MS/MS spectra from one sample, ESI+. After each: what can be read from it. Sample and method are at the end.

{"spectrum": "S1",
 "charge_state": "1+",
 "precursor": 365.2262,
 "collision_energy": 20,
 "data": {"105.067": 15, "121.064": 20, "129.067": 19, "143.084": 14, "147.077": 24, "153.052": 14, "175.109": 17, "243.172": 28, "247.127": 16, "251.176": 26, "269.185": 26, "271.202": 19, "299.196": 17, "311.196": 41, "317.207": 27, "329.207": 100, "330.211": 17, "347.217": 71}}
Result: Ion formula probably C21H33O5+. This ion alone may not settle the call. Estimated probability 0.82. RT 9.3 min.
Assigned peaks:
- 121.064 C8H9O+
- 143.084 C11H11+
- 153.052 C8H9O3+
- 175.109 C12H15O+
- 243.172 C17H23O+
- 251.176 C19H23+
- 269.185 C19H25O+ (C2H8O4 lost)
- 271.202 C19H27O+ (C2H6O4 lost)
- 299.196 C20H27O2+ (CH6O3 lost)
- 311.196 C21H27O2+ (3 H2O lost)
- 317.207 C20H29O3+ (CH4O2 lost)
- 329.207 C21H29O3+ (2 H2O lost)
- 347.217 C21H31O4+ (H2O lost)

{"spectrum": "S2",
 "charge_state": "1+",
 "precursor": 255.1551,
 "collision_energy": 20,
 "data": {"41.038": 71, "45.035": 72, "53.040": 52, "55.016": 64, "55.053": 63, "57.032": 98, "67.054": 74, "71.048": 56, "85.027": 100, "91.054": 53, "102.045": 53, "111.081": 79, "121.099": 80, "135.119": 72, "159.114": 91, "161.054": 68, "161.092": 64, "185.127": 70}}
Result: Ion formula probably C14H23O4+. May be an in-source fragment. Estimated probability 0.80. RT 9.2 min.
Assigned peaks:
- 41.038 C3H5+
- 45.035 C2H5O+
- 53.040 C4H5+
- 55.016 C3H3O+
- 55.053 C4H7+
- 57.032 C3H5O+
- 67.054 C5H7+
- 71.048 C4H7O+
- 85.027 C4H5O2+
- 91.054 C7H7+
- 111.081 C7H11O+
- 121.099 C9H13+

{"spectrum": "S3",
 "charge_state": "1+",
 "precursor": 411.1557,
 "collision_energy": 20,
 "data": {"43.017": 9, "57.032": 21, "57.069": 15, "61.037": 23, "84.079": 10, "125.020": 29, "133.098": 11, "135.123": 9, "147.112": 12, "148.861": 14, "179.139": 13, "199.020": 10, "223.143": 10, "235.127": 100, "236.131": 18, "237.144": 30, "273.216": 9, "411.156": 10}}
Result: Neutral losses: C6H8O6 to 235.127. Small ions: 84.079 C5H10N+, 57.069 C4H9+, 57.032 C3H5O+, 43.017 C2H3O+. RT 9.3 min.

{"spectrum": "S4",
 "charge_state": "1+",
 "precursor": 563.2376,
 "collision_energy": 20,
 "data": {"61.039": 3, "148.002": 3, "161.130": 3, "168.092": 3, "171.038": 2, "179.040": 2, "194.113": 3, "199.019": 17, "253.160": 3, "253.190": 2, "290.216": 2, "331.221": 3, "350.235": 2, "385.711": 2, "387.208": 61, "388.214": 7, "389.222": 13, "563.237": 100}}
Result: The ion is C27H40NaO11+. A better scan would help confirm this. Estimated probability 0.90. RT 9.2 min.
Assigned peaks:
- 253.160 C11H25O6+
- 387.208 C21H32NaO5+
- 563.237 C27H40NaO11+ precursor

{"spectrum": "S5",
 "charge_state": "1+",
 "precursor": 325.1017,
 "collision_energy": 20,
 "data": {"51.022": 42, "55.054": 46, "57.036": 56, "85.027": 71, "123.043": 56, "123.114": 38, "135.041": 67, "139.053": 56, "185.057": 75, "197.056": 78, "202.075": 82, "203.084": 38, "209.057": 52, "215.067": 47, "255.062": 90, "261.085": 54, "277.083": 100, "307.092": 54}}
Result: The ion is C19H17O5+. A better scan would help confirm this. Estimated probability 0.93. RT 9.2 min.
Assigned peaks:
- 51.022 C4H3+
- 55.054 C4H7+
- 85.027 C4H5O2+
- 123.043 C7H7O2+
- 139.053 C11H7+
- 185.057 C12H9O2+
- 203.084 C16H11+
- 209.057 C14H9O2+
- 215.067 C13H11O3+
- 255.062 C15H11O4+ (C4H6O lost)
- 277.083 C18H13O3+ (CH4O2 lost)
- 307.092 C19H15O4+ (H2O lost)

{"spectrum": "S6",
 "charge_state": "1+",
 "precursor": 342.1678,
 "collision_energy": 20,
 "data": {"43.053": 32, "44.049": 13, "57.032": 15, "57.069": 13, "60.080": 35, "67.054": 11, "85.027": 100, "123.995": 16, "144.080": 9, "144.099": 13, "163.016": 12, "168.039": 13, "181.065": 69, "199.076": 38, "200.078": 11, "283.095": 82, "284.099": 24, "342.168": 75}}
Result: Ion formula probably C20H24NO4+. Estimated probability 0.57. RT 9.2 min.
Assigned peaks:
- 43.053 C3H7+
- 44.049 C2H6N+
- 57.032 C3H5O+
- 57.069 C4H9+
- 60.080 C3H10N+
- 67.054 C5H7+
- 85.027 C4H5O2+
- 144.080 C10H10N+
- 181.065 C13H9O+
- 199.076 C13H11O2+
- 283.095 C17H15O4+ (C3H9N lost)
- 342.168 C20H24NO4+ precursor

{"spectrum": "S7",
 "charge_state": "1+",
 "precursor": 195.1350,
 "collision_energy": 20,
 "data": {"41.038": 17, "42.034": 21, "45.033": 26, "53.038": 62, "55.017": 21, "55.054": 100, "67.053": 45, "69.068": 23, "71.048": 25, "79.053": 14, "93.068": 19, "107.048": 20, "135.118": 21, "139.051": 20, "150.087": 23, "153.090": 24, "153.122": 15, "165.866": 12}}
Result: Ion formula probably C12H19O2+. Estimated probability 0.68. RT 9.3 min.
Assigned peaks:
- 41.038 C3H5+
- 45.033 C2H5O+
- 53.038 C4H5+
- 55.017 C3H3O+
- 55.054 C4H7+
- 67.053 C5H7+
- 69.068 C5H9+
- 71.048 C4H7O+
- 79.053 C6H7+
- 93.068 C7H9+
- 107.048 C7H7O+ (C5H12O lost)
- 153.090 C9H13O2+ (C3H6 lost)
Candidates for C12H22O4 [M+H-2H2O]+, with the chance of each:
- Dodecanedioic acid, O=C(O)CCCCCCCCCCC(=O)O (26%)
- none of these (74%)

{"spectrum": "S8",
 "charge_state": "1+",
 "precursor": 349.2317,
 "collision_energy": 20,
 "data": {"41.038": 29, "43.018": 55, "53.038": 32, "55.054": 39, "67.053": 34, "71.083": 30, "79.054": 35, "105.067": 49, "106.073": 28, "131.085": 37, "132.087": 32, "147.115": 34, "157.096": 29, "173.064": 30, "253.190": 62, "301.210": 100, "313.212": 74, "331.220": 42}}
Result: Ion formula probably C21H33O4+. This ion alone may not settle the call. Some main peaks are unassigned, so the spectrum may be mixed. RT 9.2 min.

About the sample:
Species: Homo sapiens
Instrument: Bruker TIMS tof MS
Preparation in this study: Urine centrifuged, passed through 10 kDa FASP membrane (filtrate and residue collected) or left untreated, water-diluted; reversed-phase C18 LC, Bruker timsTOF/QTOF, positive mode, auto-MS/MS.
Sample metadata: extract: untreated raw urine; material: urine; factor: Metabolite peak Area; sample source: Urine; chromatography: Reversed phase; Bruker Intensity Solo 1.8 C18-2 (2.1 × 100 mm 1.8 μm 90 Å)
Dataset: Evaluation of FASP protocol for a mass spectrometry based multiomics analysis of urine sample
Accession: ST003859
